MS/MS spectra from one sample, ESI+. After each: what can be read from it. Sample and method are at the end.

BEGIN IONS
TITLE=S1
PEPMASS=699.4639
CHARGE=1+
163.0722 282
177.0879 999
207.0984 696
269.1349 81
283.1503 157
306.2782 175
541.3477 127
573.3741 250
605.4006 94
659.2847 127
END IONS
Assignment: No confident match or formula. Eluted at 499 s.

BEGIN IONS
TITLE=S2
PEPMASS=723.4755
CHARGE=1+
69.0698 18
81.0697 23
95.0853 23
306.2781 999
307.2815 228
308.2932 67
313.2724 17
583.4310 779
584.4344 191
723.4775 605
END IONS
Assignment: No confident match or formula. Eluted at 515 s.

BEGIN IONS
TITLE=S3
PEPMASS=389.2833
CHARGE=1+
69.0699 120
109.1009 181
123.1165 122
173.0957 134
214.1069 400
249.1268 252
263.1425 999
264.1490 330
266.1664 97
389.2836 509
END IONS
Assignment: Best ion formula, uncertain: C28H37O+. Another ion of the same compound would help confirm this. Estimated probability 0.57. Eluted at 549 s.
Peak assignments: 69.0699 C5H9+ | 109.1009 C8H13+ | 123.1165 C9H15+ | 173.0957 C12H13O+ | 249.1268 C18H17O+ | 263.1425 C19H19O+ | 389.2836 C28H37O+ (precursor)

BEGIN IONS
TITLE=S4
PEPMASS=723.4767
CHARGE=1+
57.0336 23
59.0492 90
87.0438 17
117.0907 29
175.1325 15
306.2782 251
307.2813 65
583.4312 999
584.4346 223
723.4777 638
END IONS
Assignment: Ion C42H68NaO8+, likely [M+Na]+ of C42H68O8; structure open. Another ion of the same compound would help confirm this. Estimated probability 0.71. Eluted at 551 s.
Peak assignments: 59.0492 C3H7O+ | 583.4312 C35H60NaO5+ | 723.4777 C42H68NaO8+ (precursor)

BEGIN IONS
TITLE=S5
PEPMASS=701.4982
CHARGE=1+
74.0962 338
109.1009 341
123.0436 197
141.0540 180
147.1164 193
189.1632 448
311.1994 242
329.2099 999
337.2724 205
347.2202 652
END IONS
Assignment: Ion C42H69O8+, likely [M+H]+ of C42H68O8; structure open. Estimated probability 0.78. Eluted at 551 s.
Peak assignments: 109.1009 C8H13+ | 123.0436 C7H7O2+ | 141.0540 C7H9O3+ | 147.1164 C11H15+ | 189.1632 C14H21+ | 311.1994 C21H27O2+ | 329.2099 C21H29O3+ | 337.2724 C21H37O3+ | 347.2202 C21H31O4+

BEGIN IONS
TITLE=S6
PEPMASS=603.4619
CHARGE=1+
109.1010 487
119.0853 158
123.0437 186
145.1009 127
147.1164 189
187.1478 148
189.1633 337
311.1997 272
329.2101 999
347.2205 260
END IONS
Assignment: Ion C37H63O6+, likely [M+H]+ of C37H62O6; structure open. Estimated probability 0.79. Eluted at 589 s.
Peak assignments: 109.1010 C8H13+ | 119.0853 C9H11+ | 123.0437 C7H7O2+ | 145.1009 C11H13+ | 147.1164 C11H15+ | 187.1478 C14H19+ | 189.1633 C14H21+ | 311.1997 C21H27O2+ | 329.2101 C21H29O3+ | 347.2205 C21H31O4+

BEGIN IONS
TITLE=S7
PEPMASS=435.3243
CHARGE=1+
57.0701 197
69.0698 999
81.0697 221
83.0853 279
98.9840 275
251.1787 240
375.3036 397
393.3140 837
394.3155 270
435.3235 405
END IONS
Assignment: Ion C30H43O2+, likely [M+H-2H2O]+ of C30H46O4; structure open. Class: Steroids and steroid derivatives. Estimated probability 0.85. Eluted at 594 s.
Peak assignments: 57.0701 C4H9+ | 69.0698 C5H9+ | 81.0697 C6H9+ | 83.0853 C6H11+ | 251.1787 C19H23+ | 375.3036 C28H39+ (loss of C2H4O2) | 393.3140 C28H41O+ (loss of C2H2O) | 435.3235 C30H43O2+ (precursor)

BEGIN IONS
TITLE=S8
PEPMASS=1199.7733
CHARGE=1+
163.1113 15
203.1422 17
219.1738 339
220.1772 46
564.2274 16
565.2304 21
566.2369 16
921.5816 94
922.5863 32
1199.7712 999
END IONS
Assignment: [M+Na]+ of C73H108O12, probably Antioxidant 1010, CC(C)(C)c1cc(CCC(=O)OCC(COC(=O)CCc2cc(C(C)(C)C)c(O)c(C(C)(C)C)c2)(COC(=O)CCc2cc(C(C)(C)C)c(O)c(C(C)(C)C)c2)COC(=O)CCc2cc(C(C)(C)C)c(O)c(C(C)(C)C)c2)cc(C(C)(C)C)c1O. Estimated probability 0.71. Eluted at 640 s.
Possible structures for C73H108O12 [M+Na]+ (probability): Antioxidant 1010, CC(C)(C)c1cc(CCC(=O)OCC(COC(=O)CCc2cc(C(C)(C)C)c(O)c(C(C)(C)C)c2)(COC(=O)CCc2cc(C(C)(C)C)c(O)c(C(C)(C)C)c2)COC(=O)CCc2cc(C(C)(C)C)c(O)c(C(C)(C)C)c2)cc(C(C)(C)C)c1O: 71% | not listed: 29%
Peak assignments: 163.1113 C11H15O+ | 203.1422 C14H19O+ | 219.1738 C15H23O+ (*Cc1cc(C(C)(C)C)c(O)c(C(C)(C)C)c1) | 921.5816 C56H82NaO9+ | 1199.7712 C73H108NaO12+ (precursor)

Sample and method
Species: Alternaria
MS platform: Q Exactive
Time: 3 weeks
Method: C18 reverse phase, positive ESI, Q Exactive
Material: fungal culture extract
Extract: ethyl acetate
Study: Chemical and Genetic Fungal Diversity
Keywords: LCMS, ALTERNARIA
Repository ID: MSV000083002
